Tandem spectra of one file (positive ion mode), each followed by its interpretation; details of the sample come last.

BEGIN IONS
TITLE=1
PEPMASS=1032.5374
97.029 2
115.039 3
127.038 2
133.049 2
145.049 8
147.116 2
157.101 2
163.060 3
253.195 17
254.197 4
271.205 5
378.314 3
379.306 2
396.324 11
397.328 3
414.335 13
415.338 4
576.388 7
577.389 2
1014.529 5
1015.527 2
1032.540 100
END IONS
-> [M+H]+ of C50H81NO21; probably Dehydrotomatine, CC1CCC2(NC1)OC1CC3C4CC=C5CC(OC6OC(CO)C(OC7OC(CO)C(O)C(OC8OCC(O)C(O)C8O)C7OC7OC(CO)C(O)C(O)C7O)C(O)C6O)CCC5(C)C4CCC3(C)C1C2C or a near isomer. Likely class: Steroids and steroid derivatives. Confidence 0.76. Observed at 204 s.
Chance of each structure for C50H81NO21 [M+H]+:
Dehydrotomatine, CC1CCC2(NC1)OC1CC3C4CC=C5CC(OC6OC(CO)C(OC7OC(CO)C(O)C(OC8OCC(O)C(O)C8O)C7OC7OC(CO)C(O)C(O)C7O)C(O)C6O)CCC5(C)C4CCC3(C)C1C2C: 0.44
other: 0.56
Fragment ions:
1032.540 precursor
1014.529 C50H80NO20+ (loss of H2O)
576.388 C33H54NO7+
414.335 C27H44NO2+
396.324 C27H42NO+
379.306 C20H43O6+
378.314 C27H40N+
271.205 C19H27O+
253.195 C19H25+
163.060 C6H11O5+
157.101 C12H13+
147.116 C11H15+
145.049 C6H9O4+
133.049 C5H9O4+
127.038 C6H7O3+
115.039 C5H7O3+
97.029 C5H5O2+

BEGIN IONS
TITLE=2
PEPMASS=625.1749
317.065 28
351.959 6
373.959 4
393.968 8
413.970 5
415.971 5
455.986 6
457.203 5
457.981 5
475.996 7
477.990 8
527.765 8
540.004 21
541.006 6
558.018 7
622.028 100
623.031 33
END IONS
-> Composition C28H33O16+; not identified further. Much of the strong signal is not assigned to this ion. Observed at 182 s.

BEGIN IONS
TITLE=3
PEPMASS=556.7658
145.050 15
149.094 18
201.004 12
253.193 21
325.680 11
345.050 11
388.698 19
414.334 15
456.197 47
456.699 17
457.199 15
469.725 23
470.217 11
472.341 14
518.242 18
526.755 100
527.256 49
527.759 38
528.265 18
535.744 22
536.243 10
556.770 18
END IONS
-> Precursor loses CH2O to 526.755. Observed at 203 s.

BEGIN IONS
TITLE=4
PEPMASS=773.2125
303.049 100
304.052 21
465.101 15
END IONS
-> [M+H]+ of C33H40O21; a weak lead is CC1OC(OCC2OC(Oc3cc(O)c4c(=O)c(OC5OC(CO)C(O)C(O)C5O)c(-c5ccc(O)c(O)c5)oc4c3)C(O)C(O)C2O)C(O)C(O)C1O or something close to it. Likely class: Flavonoids. Confidence 0.53. Observed at 134 s.
Fragment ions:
465.101 C21H21O12+
303.049 C15H11O7+

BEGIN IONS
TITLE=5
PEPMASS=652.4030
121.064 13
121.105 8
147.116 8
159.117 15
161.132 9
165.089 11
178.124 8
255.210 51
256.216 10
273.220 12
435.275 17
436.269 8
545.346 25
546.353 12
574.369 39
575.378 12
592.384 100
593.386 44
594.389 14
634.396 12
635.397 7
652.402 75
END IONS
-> Likely formula C35H57NO10 ([M+H]+, ion C35H58NO10+). Confidence 0.86. Observed at 191 s.
Chance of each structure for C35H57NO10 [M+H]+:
CC(=O)OC1CC(CO)CNC12OC1CC3C4CCC5CC(OC6OC(CO)C(O)C(O)C6O)CCC5(C)C4CCC3(C)C1C2C (in silico): 0.21
other: 0.79
Fragment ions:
652.402 precursor
634.396 C35H56NO9+ (loss of H2O)
592.384 C33H54NO8+ (loss of C2H4O2)
575.378 C30H55O10+ (loss of C5H3N)
545.346 C32H49O7+
436.269 C24H38NO6+
435.275 C25H39O6+
273.220 C19H29O+
255.210 C19H27+
178.124 C11H16NO+
161.132 C12H17+
159.117 C12H15+
147.116 C11H15+
121.064 C8H9O+

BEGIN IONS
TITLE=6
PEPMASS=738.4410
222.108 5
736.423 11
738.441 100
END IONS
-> Composition C39H64NO12+; not identified further. A better scan would help confirm this. Observed at 188 s.

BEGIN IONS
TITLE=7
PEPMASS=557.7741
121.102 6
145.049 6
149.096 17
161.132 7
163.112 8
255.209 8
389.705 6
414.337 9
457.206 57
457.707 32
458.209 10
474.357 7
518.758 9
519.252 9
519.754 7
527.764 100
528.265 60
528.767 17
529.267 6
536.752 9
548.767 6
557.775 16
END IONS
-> Precursor loses CH2O to 527.764. Fragments with one fitting formula: 161.132 C12H17+, 121.102 C9H13+. Observed at 207 s.

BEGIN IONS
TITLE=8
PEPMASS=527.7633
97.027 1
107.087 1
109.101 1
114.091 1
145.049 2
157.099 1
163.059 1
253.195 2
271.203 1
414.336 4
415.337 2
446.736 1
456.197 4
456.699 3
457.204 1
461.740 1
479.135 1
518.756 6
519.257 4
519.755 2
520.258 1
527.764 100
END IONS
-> No annotation. Observed at 203 s.

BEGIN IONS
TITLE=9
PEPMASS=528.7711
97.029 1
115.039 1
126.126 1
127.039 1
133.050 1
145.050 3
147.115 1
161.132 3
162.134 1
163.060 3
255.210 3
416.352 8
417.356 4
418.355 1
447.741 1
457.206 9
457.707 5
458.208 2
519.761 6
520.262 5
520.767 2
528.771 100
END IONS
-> Fragments with one fitting formula: 161.132 C12H17+, 126.126 C8H16N+, 115.039 C5H7O3+. Observed at 192 s.

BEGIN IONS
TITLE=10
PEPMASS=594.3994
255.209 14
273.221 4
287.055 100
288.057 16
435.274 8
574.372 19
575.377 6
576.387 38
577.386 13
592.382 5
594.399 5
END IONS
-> Ion formula probably C33H56NO8+. Likely class: Steroids and steroid derivatives. Confidence 0.85. Observed at 175 s.
Fragment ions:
594.399 precursor
576.387 C33H54NO7+ (loss of H2O)
435.274 C25H39O6+
287.055 C15H11O6+
273.221 C19H29O+
255.209 C19H27+

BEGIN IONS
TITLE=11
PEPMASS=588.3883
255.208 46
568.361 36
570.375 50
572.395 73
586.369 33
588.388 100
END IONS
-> Ion formula probably C34H54NO7+. Observed at 196 s.

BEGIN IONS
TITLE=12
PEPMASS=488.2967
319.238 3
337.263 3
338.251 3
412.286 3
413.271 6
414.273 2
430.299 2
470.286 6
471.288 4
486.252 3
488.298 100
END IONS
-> [M+Na]+ of C26H43NO6; probably glycocholic acid, CC(CCC(=O)NCC(=O)O)C1CCC2C3C(O)CC4CC(O)CCC4(C)C3CC(O)C12C or a near isomer. Likely class: Steroids and steroid derivatives. Confidence 0.74. Observed at 249 s.
Chance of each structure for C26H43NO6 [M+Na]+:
glycocholic acid, CC(CCC(=O)NCC(=O)O)C1CCC2C3C(O)CC4CC(O)CCC4(C)C3CC(O)C12C: 0.35
CC(CCC(=O)NCC(=O)O)C1CCC2C3CC(O)C4CC(O)CCC4(C)C3CC(O)C12C: 0.11
CC(CCC(=O)NCC(=O)O)C1CCC2C3(O)CCC4CC(O)CCC4(C)C3CC(O)C12C: 0.05
other: 0.49
Fragment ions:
488.298 precursor
470.286 C26H41NNaO5+ (loss of H2O)
413.271 C26H37O4+ (loss of H6NNaO2)
412.286 C26H38NO3+ (loss of H5NaO3)
338.251 C16H36NO6+

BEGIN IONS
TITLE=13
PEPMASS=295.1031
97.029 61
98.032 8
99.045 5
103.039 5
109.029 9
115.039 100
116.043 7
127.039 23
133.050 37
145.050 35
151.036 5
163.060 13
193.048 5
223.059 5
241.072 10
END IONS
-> Likely formula C11H18O9 ([M+H]+, ion C11H19O9+). Confidence 0.82. Observed at 208 s.
Chance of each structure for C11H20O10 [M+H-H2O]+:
Vicianose, OC1COC(OCC2OC(O)C(O)C(O)C2O)C(O)C1O: 0.12
other: 0.88
Fragment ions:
241.072 C11H13O6+ (loss of 3 H2O)
223.059 C11H11O5+ (loss of H8O4)
193.048 C10H9O4+
163.060 C6H11O5+
145.050 C6H9O4+
133.050 C5H9O4+
127.039 C6H7O3+
115.039 C5H7O3+
109.029 C6H5O2+
103.039 C4H7O3+
99.045 C5H7O2+
97.029 C5H5O2+

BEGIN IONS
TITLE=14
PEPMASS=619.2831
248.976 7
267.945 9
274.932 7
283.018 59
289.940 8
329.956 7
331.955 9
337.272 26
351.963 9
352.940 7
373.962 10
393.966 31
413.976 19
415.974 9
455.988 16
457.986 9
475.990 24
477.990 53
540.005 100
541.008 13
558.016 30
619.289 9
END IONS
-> Ion formula probably C27H49NaO12P+. Much of the strong signal is not assigned to this ion. Observed at 316 s.

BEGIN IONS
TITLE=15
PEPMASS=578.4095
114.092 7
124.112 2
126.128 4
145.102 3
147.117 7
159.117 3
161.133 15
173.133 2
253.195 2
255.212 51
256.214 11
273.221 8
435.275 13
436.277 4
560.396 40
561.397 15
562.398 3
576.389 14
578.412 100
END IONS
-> Precursor loses H2O to 560.396. Fragments with one fitting formula: 161.133 C12H17+, 159.117 C12H15+, 147.117 C11H15+, 145.102 C11H13+, 126.128 C8H16N+. Observed at 207 s.

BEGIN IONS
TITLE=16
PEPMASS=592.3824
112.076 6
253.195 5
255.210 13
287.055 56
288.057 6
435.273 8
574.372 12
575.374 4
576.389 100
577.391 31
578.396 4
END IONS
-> Ion formula probably C33H54NO8+. Observed at 180 s.

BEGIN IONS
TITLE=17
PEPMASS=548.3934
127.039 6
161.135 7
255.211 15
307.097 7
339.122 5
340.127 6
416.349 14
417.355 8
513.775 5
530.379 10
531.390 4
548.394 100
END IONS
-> Likely formula C32H53NO6 ([M+H]+, ion C32H54NO6+). Likely class: Steroids and steroid derivatives. A better scan would help confirm this. Confidence 0.84. Observed at 216 s.
Chance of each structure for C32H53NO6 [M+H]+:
CC1CCC2(NC1)OC1CC3C4CCC5CC(OC6OCC(O)C(O)C6O)CCC5(C)C4CCC3(C)C1C2C (in silico): 0.14
other: 0.86
Fragment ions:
548.394 precursor
530.379 C32H52NO5+ (loss of H2O)
417.355 C24H49O5+
255.211 C19H27+
127.039 C6H7O3+

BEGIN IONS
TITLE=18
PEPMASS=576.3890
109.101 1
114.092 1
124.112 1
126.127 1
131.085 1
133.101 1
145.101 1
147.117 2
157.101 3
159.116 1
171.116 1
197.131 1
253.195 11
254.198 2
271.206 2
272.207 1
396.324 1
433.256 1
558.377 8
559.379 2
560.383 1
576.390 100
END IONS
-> [M+H]+ of C33H53NO7; a weak lead is 3beta-{O-glucopyranosyloxy}-22alphaN-spirosol-5-ene, CC1CCC2(NC1)OC1CC3C4CC=C5CC(OC6OC(CO)C(O)C(O)C6O)CCC5(C)C4CCC3(C)C1C2C or something close to it. Confidence 0.51. Observed at 203 s.
Chance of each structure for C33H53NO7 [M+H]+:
3beta-{O-glucopyranosyloxy}-22alphaN-spirosol-5-ene, CC1CCC2(NC1)OC1CC3C4CC=C5CC(OC6OC(CO)C(O)C(O)C6O)CCC5(C)C4CCC3(C)C1C2C: 0.51
other: 0.49
Fragment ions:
576.390 precursor
558.377 C33H52NO6+ (loss of H2O)
433.256 C25H37O6+
396.324 C27H42NO+
271.206 C19H27O+
253.195 C19H25+
197.131 C15H17+
171.116 C13H15+
159.116 C12H15+
157.101 C12H13+
147.117 C11H15+
145.101 C11H13+
133.101 C10H13+
131.085 C10H11+
126.127 C8H16N+
124.112 C8H14N+
114.092 C6H12NO+
109.101 C8H13+

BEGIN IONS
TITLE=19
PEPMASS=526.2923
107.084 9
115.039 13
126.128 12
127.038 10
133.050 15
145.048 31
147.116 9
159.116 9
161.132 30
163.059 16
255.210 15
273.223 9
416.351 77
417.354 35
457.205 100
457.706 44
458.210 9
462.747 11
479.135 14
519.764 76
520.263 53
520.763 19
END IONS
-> Fragments with one fitting formula: 161.132 C12H17+, 147.116 C11H15+, 126.128 C8H16N+, 115.039 C5H7O3+. Observed at 213 s.

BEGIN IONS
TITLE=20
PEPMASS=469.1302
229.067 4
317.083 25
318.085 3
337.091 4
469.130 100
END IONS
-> [M+Na]+ of C19H26O12; probably Gaultherin, COC(=O)c1ccccc1OC1OC(COC2OCC(O)C(O)C2O)C(O)C(O)C1O or a near isomer. Likely class: Organooxygen compounds. Confidence 0.89. Observed at 144 s.
Chance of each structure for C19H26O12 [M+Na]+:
Gaultherin, COC(=O)c1ccccc1OC1OC(COC2OCC(O)C(O)C2O)C(O)C(O)C1O: 0.40
other: 0.60
Fragment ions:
469.130 precursor
317.083 C11H18NaO9+
229.067 C8H14NaO6+

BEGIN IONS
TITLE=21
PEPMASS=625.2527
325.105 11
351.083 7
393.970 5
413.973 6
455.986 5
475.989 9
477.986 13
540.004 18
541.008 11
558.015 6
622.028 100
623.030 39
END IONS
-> Ion formula probably C36H37N2O8+. Much of the strong signal is not assigned to this ion. Observed at 258 s.

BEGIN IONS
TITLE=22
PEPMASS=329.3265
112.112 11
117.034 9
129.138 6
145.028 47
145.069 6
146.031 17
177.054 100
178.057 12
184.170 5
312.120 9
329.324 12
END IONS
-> Fragments with one fitting formula: 129.138 C7H17N2+, 112.112 C7H14N+. Observed at 174 s.

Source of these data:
Source: Solanum lycopersicum
Acquired on: maXis
Preparation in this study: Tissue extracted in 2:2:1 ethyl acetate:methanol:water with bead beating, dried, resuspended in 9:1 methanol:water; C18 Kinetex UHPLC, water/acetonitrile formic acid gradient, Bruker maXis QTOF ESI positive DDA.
Method: maXis QTOF, C18, positive mode
Material: stem
Project: 3D Nightshade MaXis
Keywords: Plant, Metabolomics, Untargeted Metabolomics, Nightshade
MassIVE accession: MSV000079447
